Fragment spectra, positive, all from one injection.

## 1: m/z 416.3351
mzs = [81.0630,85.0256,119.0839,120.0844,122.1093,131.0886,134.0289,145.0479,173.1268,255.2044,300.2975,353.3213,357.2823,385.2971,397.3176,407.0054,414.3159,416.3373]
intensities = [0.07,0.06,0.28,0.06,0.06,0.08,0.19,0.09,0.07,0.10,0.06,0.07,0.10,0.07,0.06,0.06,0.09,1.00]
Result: Best ion formula, uncertain: C23H46NO5+. A better scan would help confirm this. Observed at 424 s.

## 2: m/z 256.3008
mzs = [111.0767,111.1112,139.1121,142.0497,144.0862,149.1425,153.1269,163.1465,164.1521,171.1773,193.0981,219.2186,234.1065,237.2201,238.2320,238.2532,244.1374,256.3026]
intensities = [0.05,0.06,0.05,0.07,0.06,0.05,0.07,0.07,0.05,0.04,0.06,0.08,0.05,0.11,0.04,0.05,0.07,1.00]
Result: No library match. Formula: undetermined. Observed at 440 s.

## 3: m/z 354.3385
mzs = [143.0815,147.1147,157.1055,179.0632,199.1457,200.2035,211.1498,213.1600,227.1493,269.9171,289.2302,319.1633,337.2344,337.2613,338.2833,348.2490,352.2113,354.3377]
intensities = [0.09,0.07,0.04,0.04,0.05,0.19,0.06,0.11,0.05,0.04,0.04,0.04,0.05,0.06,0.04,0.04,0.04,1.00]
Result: Best ion formula, uncertain: C22H44NO2+. A better scan would help confirm this. Observed at 302 s.

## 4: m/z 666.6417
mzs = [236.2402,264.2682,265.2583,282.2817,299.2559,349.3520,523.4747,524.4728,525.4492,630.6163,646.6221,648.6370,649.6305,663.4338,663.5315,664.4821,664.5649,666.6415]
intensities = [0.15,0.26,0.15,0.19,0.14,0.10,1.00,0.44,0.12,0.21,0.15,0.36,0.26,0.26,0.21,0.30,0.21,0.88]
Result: The ion is C42H84NO4+. Observed at 756 s.

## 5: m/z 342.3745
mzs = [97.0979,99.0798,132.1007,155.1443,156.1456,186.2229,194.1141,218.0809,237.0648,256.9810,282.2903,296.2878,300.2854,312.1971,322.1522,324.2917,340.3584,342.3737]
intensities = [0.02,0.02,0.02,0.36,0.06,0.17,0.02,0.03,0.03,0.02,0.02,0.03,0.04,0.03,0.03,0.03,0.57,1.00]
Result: Best ion formula, uncertain: C22H48NO+. A better scan would help confirm this. Observed at 438 s.

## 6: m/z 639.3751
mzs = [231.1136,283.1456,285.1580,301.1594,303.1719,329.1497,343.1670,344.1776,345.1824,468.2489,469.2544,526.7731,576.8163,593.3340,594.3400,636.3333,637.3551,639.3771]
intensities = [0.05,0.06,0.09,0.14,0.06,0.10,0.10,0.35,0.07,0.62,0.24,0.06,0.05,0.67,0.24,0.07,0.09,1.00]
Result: Likely formula C35H50N4O7 ([M+H]+, ion C35H51N4O7+). Estimated probability 0.89. Observed at 271 s.
Peaks:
231.1136: C13H15N2O2+
283.1456: C17H19N2O2+
301.1594: C22H21O+
303.1719: C17H23N2O3+
329.1497: C18H21N2O4+
343.1670: C19H23N2O4+
468.2489: C26H34N3O5+
593.3340: C33H45N4O6+
639.3771: C35H51N4O7+ precursor

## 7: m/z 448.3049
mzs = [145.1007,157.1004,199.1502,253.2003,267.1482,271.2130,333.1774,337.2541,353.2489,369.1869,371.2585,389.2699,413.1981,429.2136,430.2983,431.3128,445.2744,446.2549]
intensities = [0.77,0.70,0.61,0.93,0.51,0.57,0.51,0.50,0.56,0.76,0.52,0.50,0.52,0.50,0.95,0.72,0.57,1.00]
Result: Best ion formula, uncertain: C26H42NO5+. Observed at 264 s.

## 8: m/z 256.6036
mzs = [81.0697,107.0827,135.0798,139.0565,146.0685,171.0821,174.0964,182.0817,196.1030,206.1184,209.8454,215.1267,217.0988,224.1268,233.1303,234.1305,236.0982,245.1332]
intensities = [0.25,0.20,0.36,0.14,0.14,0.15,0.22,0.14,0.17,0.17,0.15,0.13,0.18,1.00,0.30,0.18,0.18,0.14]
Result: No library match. Formula: undetermined. Observed at 393 s.

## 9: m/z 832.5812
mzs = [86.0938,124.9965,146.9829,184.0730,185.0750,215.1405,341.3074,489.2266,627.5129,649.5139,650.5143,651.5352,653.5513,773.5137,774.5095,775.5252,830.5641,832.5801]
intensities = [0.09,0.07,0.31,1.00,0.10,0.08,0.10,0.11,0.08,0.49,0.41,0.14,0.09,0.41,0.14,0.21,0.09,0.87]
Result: Best ion formula, uncertain: C46H84NNaO8P+. Estimated probability 0.61. Observed at 681 s.
Peaks:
215.1405: C13H20NaO+
773.5137: C43H75NaO8P+
774.5095: C42H74NNaO8P+
775.5252: C43H77NaO8P+
832.5801: C46H84NNaO8P+ precursor

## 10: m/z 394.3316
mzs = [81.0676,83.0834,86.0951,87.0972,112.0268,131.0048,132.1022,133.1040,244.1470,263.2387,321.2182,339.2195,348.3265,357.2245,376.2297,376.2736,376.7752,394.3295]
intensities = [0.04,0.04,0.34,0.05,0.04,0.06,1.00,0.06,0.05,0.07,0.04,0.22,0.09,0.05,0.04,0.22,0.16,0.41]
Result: A weak lead: FA 18:2 amide of leucine, C24H43NO3, [M+H]+. A better scan would help confirm this. Estimated probability 0.69. Observed at 595 s.
Peaks:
132.1022: C6H14NO2+
263.2387: C18H31O+
348.3265: C23H42NO+
394.3295: C24H44NO3+ precursor

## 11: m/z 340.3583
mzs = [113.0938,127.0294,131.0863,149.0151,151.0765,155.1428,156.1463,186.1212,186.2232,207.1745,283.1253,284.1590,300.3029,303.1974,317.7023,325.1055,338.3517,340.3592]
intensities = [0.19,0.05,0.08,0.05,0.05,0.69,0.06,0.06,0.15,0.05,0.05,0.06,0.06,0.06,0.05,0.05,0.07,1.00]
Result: Best ion formula, uncertain: C22H46NO+. Estimated probability 0.83. Observed at 459 s.
Peaks:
155.1428: C10H19O+
340.3592: C22H46NO+ precursor

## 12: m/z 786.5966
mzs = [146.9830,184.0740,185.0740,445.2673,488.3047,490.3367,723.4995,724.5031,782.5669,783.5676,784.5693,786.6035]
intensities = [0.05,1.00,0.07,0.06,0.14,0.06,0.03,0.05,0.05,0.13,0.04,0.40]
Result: The ion is C44H85NO8P+. Likely class: Glycerophospholipids. A better scan would help confirm this. Estimated probability 0.95. Observed at 519 s.
Peaks:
184.0740: C5H15NO4P+
786.6035: C44H85NO8P+ precursor

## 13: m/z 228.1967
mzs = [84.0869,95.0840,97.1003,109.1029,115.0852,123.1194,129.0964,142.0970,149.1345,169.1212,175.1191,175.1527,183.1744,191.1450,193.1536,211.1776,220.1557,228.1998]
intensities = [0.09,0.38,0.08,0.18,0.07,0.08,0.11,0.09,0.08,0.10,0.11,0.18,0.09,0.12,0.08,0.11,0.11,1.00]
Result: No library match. Formula: undetermined. Neutral losses: CH3NO to 183.1744. Fragments with one fitting formula: 97.1003 C7H13+. Observed at 318 s.

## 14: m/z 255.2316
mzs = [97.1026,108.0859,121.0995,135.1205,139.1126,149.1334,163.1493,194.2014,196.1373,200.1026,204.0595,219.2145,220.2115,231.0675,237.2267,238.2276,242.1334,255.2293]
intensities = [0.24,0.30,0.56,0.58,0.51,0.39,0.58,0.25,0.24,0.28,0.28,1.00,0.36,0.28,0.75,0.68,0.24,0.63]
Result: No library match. Formula: undetermined. Fragments with one fitting formula: 139.1126 C9H15O+. Observed at 445 s.

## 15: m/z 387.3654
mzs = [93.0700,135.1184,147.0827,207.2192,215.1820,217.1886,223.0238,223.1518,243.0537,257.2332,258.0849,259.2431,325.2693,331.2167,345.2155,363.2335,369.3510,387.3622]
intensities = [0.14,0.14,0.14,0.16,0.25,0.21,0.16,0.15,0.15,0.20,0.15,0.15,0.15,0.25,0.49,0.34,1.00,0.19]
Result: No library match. Formula: undetermined. Fragments with one fitting formula: 93.0700 C7H9+. Observed at 614 s.

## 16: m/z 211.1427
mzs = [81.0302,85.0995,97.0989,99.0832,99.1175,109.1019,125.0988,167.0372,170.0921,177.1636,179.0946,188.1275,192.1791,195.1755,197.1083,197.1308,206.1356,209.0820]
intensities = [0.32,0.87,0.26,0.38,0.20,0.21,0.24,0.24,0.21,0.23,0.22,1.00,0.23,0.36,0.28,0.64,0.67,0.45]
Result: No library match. Formula: undetermined. Fragments with one fitting formula: 99.1175 C7H15+. Observed at 514 s.

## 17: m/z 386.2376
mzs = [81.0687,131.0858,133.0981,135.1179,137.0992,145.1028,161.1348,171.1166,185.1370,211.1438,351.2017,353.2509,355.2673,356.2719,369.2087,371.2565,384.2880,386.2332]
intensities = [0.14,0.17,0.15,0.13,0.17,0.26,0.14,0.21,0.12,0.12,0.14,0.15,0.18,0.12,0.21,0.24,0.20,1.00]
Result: Best ion formula, uncertain: C20H36NO4S+. Observed at 309 s.

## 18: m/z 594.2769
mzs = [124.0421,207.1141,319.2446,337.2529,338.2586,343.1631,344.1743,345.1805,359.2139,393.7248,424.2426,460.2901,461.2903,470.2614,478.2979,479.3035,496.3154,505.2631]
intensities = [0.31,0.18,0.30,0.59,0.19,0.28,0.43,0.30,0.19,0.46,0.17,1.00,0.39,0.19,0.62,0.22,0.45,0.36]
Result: Best ion formula, uncertain: C27H48NO9S2+. Likely class: Steroids and steroid derivatives. Estimated probability 0.61. Observed at 271 s.
Peaks:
124.0421: C3H10NO2S+
319.2446: C21H35S+
337.2529: C24H33O+
344.1743: C13H30NO7S+
461.2903: C24H45O6S+
470.2614: C21H44NO6S2+
505.2631: C25H45O6S2+

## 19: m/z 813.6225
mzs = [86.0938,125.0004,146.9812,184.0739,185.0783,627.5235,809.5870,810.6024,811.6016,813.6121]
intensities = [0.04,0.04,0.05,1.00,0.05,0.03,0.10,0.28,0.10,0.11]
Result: Likely the lipid PC 38:3 (C46H86NO8P, [M+H]+). What was isolated is the M+1 isotope of that ion. Estimated probability 0.89. Observed at 725 s.

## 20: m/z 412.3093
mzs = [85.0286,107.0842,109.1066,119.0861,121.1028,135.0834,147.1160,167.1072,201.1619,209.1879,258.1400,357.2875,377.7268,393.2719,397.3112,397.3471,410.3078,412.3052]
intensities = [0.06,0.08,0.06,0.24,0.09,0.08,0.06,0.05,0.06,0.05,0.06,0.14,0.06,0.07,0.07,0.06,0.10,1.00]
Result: Best ion formula, uncertain: C23H42NO5+. A better scan would help confirm this. Observed at 387 s.

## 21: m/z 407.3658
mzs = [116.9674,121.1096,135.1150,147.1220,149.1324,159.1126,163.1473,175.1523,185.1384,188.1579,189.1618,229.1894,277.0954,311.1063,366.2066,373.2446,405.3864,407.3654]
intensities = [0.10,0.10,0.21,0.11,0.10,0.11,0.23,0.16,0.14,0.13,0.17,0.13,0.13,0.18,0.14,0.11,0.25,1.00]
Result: Best ion formula, uncertain: C30H47+. A better scan would help confirm this. Some main peaks are unassigned, so the spectrum may be mixed. Observed at 659 s.

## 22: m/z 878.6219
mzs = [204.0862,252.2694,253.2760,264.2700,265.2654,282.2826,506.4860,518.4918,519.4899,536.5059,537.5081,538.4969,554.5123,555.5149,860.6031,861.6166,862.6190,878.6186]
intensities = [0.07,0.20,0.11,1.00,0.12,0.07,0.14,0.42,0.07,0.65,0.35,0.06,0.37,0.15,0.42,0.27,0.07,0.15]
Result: A weak lead: Hex2Cer 34:1;O3, C46H87NO14, [M+H]+. Estimated probability 0.84. Observed at 714 s.
Peaks:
204.0862: C8H14NO5+
252.2694: C17H34N+
264.2700: C18H34N+
518.4918: C34H64NO2+
536.5059: C34H66NO3+
554.5123: C34H68NO4+
861.6166: C46H87NO13+•
878.6186: C46H88NO14+ precursor

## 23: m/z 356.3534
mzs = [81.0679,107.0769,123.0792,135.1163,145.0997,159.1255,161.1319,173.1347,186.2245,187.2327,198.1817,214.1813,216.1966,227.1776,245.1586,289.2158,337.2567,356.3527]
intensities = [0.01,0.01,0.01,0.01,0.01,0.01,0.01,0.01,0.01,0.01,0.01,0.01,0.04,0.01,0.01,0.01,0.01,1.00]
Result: Best ion formula, uncertain: C22H46NO2+. Observed at 392 s.

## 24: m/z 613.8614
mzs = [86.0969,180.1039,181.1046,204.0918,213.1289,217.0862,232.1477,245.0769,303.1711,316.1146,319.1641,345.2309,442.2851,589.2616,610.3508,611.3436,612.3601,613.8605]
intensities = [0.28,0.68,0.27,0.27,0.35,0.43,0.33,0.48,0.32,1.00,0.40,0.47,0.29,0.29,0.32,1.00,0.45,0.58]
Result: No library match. Formula: undetermined. Fragments with one fitting formula: 86.0969 C5H12N+. Observed at 273 s.

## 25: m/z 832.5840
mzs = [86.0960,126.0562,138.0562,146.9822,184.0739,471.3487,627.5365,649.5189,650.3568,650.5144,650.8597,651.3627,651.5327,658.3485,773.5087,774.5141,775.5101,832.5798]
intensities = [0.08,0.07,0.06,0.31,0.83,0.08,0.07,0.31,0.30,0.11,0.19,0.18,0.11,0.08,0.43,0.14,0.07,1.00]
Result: Best ion formula, uncertain: C46H84NNaO8P+. Likely class: Glycerophospholipids. Estimated probability 0.61. Observed at 638 s.
Peaks:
86.0960: C5H12N+
146.9822: C2H5NaO4P+
471.3487: C30H47O4+
773.5087: C43H75NaO8P+
832.5798: C46H84NNaO8P+ precursor

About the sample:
Species: Mus musculus
Acquired on: maXis
Time: 6 months
Method: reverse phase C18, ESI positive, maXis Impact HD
Treatment: high-fat diet
Health: obese no IgA
Antibiotics: none
Material: feces
Strain: C57Bl/6
Genotype: Iga knockout
Extract: ethanol-water (9:1)
Dataset: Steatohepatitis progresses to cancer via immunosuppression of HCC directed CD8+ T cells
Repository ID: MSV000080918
